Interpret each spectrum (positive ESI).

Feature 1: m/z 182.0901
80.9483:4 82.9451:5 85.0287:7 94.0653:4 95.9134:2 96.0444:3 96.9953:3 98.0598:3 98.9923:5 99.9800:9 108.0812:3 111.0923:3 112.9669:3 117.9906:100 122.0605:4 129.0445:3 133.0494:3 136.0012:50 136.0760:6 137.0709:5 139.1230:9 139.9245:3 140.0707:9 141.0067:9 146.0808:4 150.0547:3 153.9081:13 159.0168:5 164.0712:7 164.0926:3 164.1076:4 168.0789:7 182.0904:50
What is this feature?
Best ion formula, uncertain: C6H13N3NaO2+. This ion alone may not settle the call. Some main peaks are unassigned, so the spectrum may be mixed. Elutes at 37 s.

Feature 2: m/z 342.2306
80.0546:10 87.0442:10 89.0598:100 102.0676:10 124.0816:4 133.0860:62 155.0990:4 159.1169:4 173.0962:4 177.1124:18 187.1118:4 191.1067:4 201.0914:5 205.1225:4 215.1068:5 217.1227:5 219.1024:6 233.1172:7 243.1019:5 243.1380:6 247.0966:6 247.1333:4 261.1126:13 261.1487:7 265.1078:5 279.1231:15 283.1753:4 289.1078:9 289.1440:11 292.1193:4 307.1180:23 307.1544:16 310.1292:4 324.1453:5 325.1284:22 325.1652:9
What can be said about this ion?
Fragments with one fitting formula: 133.0860 C6H13O3+, 89.0598 C4H9O2+, 87.0442 C4H7O2+. Commonly read as 133.0860 (polyethylene glycol unit), 89.0598 (polyethylene glycol unit), though other structures fit. No confident formula. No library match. Elutes at 307 s.

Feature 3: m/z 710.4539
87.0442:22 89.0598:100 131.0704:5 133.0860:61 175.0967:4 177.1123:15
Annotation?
Ion C31H68NO16+, likely [M+NH4]+ of C31H64O16; structure open. Elutes at 312 s.
Assigned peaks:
- 87.0442: C4H7O2+
- 89.0598: C4H9O2+
- 131.0704: C6H11O3+
- 133.0860: C6H13O3+
- 177.1123: C8H17O4+
Ranked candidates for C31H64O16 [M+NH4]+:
- COCCOCCOCCOCCOCCOCCOCCOCCOCCOCCOCCOCCOCCOCCOCCO, p=0.15
- OCCOCCOCCOCCOCCOCCOCCCOCCOCCOCCOCCOCCOCCOCCOCCO (in silico), p=0.03
- CC(COCCOCCOCCOCCOCCOCCOCCO)OCCOCCOCCOCCOCCOCCOCCO (in silico), p=0.03
- OCCOCCOCCOCCOCCOCCOCCOCCCOCCOCCOCCOCCOCCOCCOCCO (in silico), p=0.03
- other, p=0.76

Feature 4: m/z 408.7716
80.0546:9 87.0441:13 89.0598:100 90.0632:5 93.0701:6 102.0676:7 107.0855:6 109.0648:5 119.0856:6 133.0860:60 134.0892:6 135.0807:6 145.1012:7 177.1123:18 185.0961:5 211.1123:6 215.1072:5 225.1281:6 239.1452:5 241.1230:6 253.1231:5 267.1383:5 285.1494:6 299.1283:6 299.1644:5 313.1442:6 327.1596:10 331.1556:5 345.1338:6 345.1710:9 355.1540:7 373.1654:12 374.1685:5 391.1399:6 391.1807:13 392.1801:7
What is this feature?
Fragments with one fitting formula: 145.1012 C11H13+, 135.0807 C9H11O+, 133.0860 C6H13O3+, 119.0856 C9H11+, 109.0648 C7H9O+, 107.0855 C8H11+, 93.0701 C7H9+, 89.0598 C4H9O2+, 87.0441 C4H7O2+. Commonly read as 133.0860 (polyethylene glycol unit), 89.0598 (polyethylene glycol unit), though other structures fit. No confident formula. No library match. Elutes at 328 s.

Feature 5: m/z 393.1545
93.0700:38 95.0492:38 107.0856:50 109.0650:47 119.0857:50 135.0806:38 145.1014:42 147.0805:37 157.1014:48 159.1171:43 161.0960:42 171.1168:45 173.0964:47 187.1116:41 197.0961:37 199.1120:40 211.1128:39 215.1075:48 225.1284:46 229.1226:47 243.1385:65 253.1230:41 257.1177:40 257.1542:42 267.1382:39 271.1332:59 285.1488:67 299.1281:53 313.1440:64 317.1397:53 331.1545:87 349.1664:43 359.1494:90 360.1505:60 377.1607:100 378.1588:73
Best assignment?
Ion C20H25O8+, likely [M+H]+ of C20H24O8; structure open. Elutes at 345 s.
Assigned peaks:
- 93.0700: C7H9+
- 95.0492: C6H7O+
- 107.0856: C8H11+
- 109.0650: C7H9O+
- 119.0857: C9H11+
- 135.0806: C9H11O+
- 145.1014: C11H13+
- 147.0805: C10H11O+
- 157.1014: C12H13+
- 159.1171: C12H15+
- 161.0960: C11H13O+
- 171.1168: C13H15+
- 173.0964: C12H13O+
- 187.1116: C13H15O+
- 197.0961: C14H13O+
- 199.1120: C14H15O+
- 211.1128: C15H15O+
- 215.1075: C14H15O2+
- 225.1284: C16H17O+
- 229.1226: C15H17O2+
- 243.1385: C16H19O2+
- 253.1230: C17H17O2+
- 257.1177: C16H17O3+
- 257.1542: C17H21O2+
- 267.1382: C18H19O2+
- 271.1332: C17H19O3+
- 285.1488: C18H21O3+
- 299.1281: C18H19O4+ loss of C2H6O4
- 313.1440: C19H21O4+ loss of CH4O4
- 331.1545: C19H23O5+ loss of CH2O3

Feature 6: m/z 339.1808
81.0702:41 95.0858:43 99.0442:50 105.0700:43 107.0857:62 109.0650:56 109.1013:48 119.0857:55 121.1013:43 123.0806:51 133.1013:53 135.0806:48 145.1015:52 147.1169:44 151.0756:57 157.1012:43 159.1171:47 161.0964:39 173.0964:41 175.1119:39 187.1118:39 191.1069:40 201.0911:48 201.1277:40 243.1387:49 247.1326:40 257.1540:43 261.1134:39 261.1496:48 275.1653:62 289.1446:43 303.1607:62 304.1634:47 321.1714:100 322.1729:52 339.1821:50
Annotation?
Best ion formula, uncertain: C18H27O6+. Elutes at 435 s.
Assigned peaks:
- 81.0702: C6H9+
- 95.0858: C7H11+
- 99.0442: C5H7O2+
- 105.0700: C8H9+
- 107.0857: C8H11+
- 109.0650: C7H9O+
- 109.1013: C8H13+
- 119.0857: C9H11+
- 121.1013: C9H13+
- 123.0806: C8H11O+
- 133.1013: C10H13+
- 135.0806: C9H11O+
- 145.1015: C11H13+
- 147.1169: C11H15+
- 151.0756: C9H11O2+
- 157.1012: C12H13+
- 159.1171: C12H15+
- 161.0964: C11H13O+
- 173.0964: C12H13O+
- 175.1119: C12H15O+
- 187.1118: C13H15O+
- 191.1069: C12H15O2+
- 201.1277: C14H17O+
- 243.1387: C16H19O2+ loss of C2H8O4
- 247.1326: C15H19O3+ loss of C3H8O3
- 257.1540: C17H21O2+ loss of CH6O4
- 261.1134: C15H17O4+ loss of C3H10O2
- 261.1496: C16H21O3+ loss of C2H6O3
- 275.1653: C17H23O3+ loss of CH2O2 + H2O
- 289.1446: C17H21O4+ loss of CH6O2
- 339.1821: precursor

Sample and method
Source given for the study: environmental samples
MS platform: Q Exactive
Study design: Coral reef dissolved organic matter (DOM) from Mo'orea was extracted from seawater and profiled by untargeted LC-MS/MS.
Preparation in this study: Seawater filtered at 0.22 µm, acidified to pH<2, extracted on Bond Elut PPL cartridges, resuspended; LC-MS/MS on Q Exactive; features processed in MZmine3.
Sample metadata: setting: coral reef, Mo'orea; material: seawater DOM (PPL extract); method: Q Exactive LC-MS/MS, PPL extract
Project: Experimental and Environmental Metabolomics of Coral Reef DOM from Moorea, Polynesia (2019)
